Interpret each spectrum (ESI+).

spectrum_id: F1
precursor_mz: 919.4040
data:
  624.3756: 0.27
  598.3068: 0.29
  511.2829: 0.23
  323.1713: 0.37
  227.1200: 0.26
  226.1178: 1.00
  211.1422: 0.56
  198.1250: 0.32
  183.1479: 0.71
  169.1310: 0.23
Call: No formula scored well. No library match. RT 5.3 min.

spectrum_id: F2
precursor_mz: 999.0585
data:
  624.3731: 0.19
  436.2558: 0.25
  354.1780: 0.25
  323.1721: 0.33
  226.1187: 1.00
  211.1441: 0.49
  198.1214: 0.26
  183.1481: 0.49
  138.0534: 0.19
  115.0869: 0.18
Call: Small ions: 115.0869 C5H11N2O+. No formula scored well. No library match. RT 5.0 min.

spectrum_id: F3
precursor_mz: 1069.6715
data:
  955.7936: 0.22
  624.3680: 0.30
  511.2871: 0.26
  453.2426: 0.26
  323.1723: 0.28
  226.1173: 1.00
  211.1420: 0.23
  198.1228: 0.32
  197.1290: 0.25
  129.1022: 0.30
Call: Small ions: 129.1022 C6H13N2O+. No formula scored well. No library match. RT 5.4 min.

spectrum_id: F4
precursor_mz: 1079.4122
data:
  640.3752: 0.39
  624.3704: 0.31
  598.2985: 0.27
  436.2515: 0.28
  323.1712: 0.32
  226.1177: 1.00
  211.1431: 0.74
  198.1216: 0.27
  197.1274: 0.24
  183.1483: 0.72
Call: No formula scored well. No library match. RT 5.0 min.

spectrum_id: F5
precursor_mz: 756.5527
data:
  679.4555: 0.08
  621.4225: 0.10
  563.3813: 0.07
  505.3397: 0.07
  447.2942: 0.08
  389.2480: 0.07  # C27H33O2+
  184.0731: 1.00  # C5H15NO4P+
  175.1318: 0.13  # C9H19O3+
  157.1209: 0.05
  117.0898: 0.07
Call: Likely formula C42H78NO8P ([M+H]+, ion C42H79NO8P+). Confidence 0.99. RT 9.4 min.

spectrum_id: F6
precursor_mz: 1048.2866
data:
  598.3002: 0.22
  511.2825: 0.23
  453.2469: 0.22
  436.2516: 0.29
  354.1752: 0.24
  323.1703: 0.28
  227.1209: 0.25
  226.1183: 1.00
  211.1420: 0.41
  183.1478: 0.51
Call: No formula scored well. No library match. RT 5.0 min.

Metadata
Source: Homo sapiens
MS platform: maXis
Clinical group: healthy
Method: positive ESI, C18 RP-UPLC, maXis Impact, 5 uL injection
Extract: methanol-water (4:1)
Material: breast milk
Accession: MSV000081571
